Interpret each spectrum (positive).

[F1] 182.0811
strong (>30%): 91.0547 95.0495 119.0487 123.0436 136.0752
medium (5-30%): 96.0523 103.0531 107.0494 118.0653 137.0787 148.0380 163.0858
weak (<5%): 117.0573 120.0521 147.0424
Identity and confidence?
Precursor loses CH2O2 to 136.0752, CH2O2 + H2O to 118.0653, C2H5NO2 to 107.0494. Tentatively Tyrosine, NC(Cc1ccc(O)cc1)C(=O)O (C9H11NO3, [M+H]+). Likely class: Carboxylic acids and derivatives. Estimated probability 0.61. Retention time: 0.4 min.
Candidates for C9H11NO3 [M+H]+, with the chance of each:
Tyrosine, NC(Cc1ccc(O)cc1)C(=O)O, p=0.61
other, p=0.39

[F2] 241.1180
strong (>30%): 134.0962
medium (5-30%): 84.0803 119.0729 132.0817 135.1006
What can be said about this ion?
Tentative composition C11H17N2O4+. A better scan would help confirm this. Estimated probability 0.75. Retention time: 1.3 min.

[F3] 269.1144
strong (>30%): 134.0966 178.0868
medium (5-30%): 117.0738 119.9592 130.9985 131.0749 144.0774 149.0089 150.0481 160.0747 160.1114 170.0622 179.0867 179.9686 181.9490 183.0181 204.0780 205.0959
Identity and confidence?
Composition C12H17N2O5+; not identified further. A better scan would help confirm this. Estimated probability 0.91. Retention time: 1.7 min.

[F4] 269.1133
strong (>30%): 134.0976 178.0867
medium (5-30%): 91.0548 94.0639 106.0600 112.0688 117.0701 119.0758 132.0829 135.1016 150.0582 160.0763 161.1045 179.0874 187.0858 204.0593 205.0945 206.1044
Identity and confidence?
Composition C12H17N2O5+; not identified further. A better scan would help confirm this. Retention time: 1.7 min.

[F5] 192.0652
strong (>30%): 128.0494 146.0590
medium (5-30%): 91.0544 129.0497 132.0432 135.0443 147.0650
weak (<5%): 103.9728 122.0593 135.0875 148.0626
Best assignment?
Precursor loses CH2O2 to 146.0590, CH2O2 + H2O to 128.0494. Likely (2-oxo-2,3-dihydro-1H-indol-3-yl)acetic acid, O=C(O)CC1C(O)=Nc2ccccc21 (C10H9NO3, [M+H]+). Likely class: Indoles and derivatives. Estimated probability 0.85. Retention time: 2.3 min.
Candidates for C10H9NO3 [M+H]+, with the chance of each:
(2-oxo-2,3-dihydro-1H-indol-3-yl)acetic acid, O=C(O)CC1C(O)=Nc2ccccc21, p=0.85
other, p=0.15

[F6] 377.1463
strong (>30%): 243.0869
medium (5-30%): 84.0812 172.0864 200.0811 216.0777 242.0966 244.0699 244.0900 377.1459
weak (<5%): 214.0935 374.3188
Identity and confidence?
Tentatively Riboflavin, Cc1cc2nc3c(=O)[nH]c(=O)nc-3n(CC(O)C(O)C(O)CO)c2cc1C (C17H20N4O6, [M+H]+). Likely class: Pteridines and derivatives. Estimated probability 0.58. Retention time: 2.8 min.
Candidates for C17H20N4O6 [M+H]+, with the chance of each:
Riboflavin, Cc1cc2nc3c(=O)[nH]c(=O)nc-3n(CC(O)C(O)C(O)CO)c2cc1C, p=0.58
Cc1ccc2c(nc3c(=O)[nH]c(=O)nc-3n2CC(O)C(O)C(O)CO)c1C, p=0.06
other, p=0.36

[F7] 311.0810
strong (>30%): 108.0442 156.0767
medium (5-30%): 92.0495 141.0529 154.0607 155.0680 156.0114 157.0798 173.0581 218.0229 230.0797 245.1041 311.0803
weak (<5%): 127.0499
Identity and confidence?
Likely Sulfadimethoxine, COc1cc(NS(=O)(=O)c2ccc(N)cc2)nc(OC)n1 (C12H14N4O4S, [M+H]+). Likely class: Benzene and substituted derivatives. Estimated probability 0.78. Retention time: 3.8 min.
Candidates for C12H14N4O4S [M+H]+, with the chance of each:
Sulfadimethoxine, COc1cc(NS(=O)(=O)c2ccc(N)cc2)nc(OC)n1, p=0.78
sulphamoprine, COc1cc(OC)nc(NS(=O)(=O)c2ccc(N)cc2)n1, p=0.09
Sulfadoxine, COc1ncnc(NS(=O)(=O)c2ccc(N)cc2)c1OC, p=0.05
other, p=0.08

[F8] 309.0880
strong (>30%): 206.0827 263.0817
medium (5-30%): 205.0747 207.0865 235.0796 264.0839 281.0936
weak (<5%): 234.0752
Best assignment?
Precursor loses CO to 281.0936, CH2O2 to 263.0817. C17H13N2O4+; most likely C17H12N2O4 as [M+H]+. No structure assigned. A better scan would help confirm this. Estimated probability 0.82. Retention time: 4.1 min.
Candidates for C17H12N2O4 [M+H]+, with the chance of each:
Flazin, O=C(O)c1cc2c([nH]c3ccccc32)c(-c2ccc(CO)o2)n1, p=0.38
Chaetominedione, O=c1[nH]c(O)c2cc3ccccc3nc2c1-c1ccc(CO)o1, p=0.07
other, p=0.55

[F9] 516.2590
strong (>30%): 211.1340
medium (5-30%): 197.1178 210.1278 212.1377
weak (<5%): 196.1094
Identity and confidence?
Tentative composition C28H38NO8+. A better scan would help confirm this. Retention time: 4.3 min.

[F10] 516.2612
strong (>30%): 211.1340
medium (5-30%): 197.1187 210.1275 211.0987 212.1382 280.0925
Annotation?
Tentative composition C28H38NO8+. A better scan would help confirm this. Retention time: 4.3 min.

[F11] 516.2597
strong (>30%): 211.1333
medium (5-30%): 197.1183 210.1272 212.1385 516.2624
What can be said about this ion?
Tentative composition C28H38NO8+. A better scan would help confirm this. Estimated probability 0.69. Retention time: 4.3 min.

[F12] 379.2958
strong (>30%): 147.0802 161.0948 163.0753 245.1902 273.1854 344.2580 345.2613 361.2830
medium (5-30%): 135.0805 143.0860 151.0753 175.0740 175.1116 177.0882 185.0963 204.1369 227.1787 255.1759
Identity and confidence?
Precursor loses H2O + NH3 to 344.2580. Tentative composition C22H39N2O3+. Estimated probability 0.54. Retention time: 4.8 min.

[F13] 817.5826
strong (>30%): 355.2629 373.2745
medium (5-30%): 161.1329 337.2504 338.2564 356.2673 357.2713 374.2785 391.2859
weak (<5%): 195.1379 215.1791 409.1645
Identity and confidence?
Composition C48H81O10+; not identified further. Retention time: 5.0 min.

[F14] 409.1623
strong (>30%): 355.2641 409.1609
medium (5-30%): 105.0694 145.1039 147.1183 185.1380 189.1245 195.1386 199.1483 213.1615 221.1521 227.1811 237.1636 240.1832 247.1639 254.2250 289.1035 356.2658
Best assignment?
Tentative composition C22H26NaO6+. Retention time: 5.2 min.

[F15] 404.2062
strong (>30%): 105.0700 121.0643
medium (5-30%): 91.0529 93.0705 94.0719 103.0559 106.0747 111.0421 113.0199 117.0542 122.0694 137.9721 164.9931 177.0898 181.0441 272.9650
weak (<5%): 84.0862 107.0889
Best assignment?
Tentative composition C22H30NO6+. A better scan would help confirm this. Estimated probability 0.74. Retention time: 5.3 min.

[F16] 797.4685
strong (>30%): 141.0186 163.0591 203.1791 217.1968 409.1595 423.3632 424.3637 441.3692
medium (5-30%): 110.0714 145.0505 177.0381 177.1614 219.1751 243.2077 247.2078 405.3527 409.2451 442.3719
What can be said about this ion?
Low-mass fragments fit 145.0505 C7H5N4+. Formula: undetermined. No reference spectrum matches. Retention time: 5.4 min.

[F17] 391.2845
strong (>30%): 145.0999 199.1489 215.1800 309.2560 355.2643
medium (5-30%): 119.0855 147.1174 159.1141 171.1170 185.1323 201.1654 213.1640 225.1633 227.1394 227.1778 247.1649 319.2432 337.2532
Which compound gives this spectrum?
Precursor loses 3 H2O to 337.2532. Composition C24H39O4+; not identified further. A better scan would help confirm this. Retention time: 5.7 min.

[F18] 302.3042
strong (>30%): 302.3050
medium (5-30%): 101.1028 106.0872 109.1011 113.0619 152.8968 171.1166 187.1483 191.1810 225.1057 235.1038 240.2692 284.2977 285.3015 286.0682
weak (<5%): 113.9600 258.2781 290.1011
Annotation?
Composition C18H40NO2+; not identified further. A better scan would help confirm this. Retention time: 5.8 min.

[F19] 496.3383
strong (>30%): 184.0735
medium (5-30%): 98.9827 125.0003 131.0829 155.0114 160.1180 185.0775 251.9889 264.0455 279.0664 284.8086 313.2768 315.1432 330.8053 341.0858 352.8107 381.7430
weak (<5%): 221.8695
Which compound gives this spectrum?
Tentative composition C24H51NO7P+. Likely class: Glycerophospholipids. Estimated probability 0.80. Retention time: 6.4 min.

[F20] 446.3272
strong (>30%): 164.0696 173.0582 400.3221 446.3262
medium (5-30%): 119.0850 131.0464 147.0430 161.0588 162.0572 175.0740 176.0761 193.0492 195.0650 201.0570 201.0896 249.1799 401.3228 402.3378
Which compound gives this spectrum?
Precursor loses CO2 to 402.3378, CH2O2 to 400.3221. Composition C27H44NO4+; not identified further. Retention time: 6.6 min.

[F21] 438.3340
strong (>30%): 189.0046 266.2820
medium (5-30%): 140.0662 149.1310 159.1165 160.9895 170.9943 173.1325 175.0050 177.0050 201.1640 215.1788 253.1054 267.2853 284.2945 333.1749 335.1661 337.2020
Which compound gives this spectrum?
Tentative composition C27H45NNaO2+. Retention time: 6.6 min.

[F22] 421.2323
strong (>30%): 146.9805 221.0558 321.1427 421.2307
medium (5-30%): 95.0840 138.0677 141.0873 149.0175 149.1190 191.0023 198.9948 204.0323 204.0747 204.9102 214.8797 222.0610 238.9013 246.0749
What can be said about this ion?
Tentatively Tri(butoxyethyl)phosphate, CCCCOCCOP(=O)(OCCOCCCC)OCCOCCCC (C18H39O7P, [M+Na]+). Retention time: 6.7 min.

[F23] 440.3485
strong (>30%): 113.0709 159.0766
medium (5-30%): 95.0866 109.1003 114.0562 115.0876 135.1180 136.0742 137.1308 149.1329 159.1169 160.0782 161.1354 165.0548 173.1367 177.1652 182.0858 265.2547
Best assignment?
C24H46N3O4+; most likely C24H45N3O4 as [M+H]+. No structure assigned. Likely class: Carboxylic acids and derivatives. A better scan would help confirm this. Estimated probability 0.78. Retention time: 7.0 min.

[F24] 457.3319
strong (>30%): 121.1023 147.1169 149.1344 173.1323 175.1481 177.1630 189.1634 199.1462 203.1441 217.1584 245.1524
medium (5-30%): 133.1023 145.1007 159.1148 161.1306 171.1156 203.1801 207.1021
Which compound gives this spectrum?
C29H45O4+; most likely C29H44O4 as [M+H]+. No structure assigned. Estimated probability 0.80. Retention time: 7.1 min.

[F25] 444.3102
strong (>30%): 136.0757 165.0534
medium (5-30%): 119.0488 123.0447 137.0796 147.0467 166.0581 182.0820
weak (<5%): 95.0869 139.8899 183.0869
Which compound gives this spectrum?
Probably FA 18:2 amide of tyrosine, C27H41NO4, as [M+H]+. A better scan would help confirm this. Estimated probability 0.71. Retention time: 7.3 min.

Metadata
Source: Mus musculus
Mass spectrometer: impact
Health: healthy
Method: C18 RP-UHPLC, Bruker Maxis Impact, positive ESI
Material: caecum tissue
Extract: methanol-water (1:1)
Project: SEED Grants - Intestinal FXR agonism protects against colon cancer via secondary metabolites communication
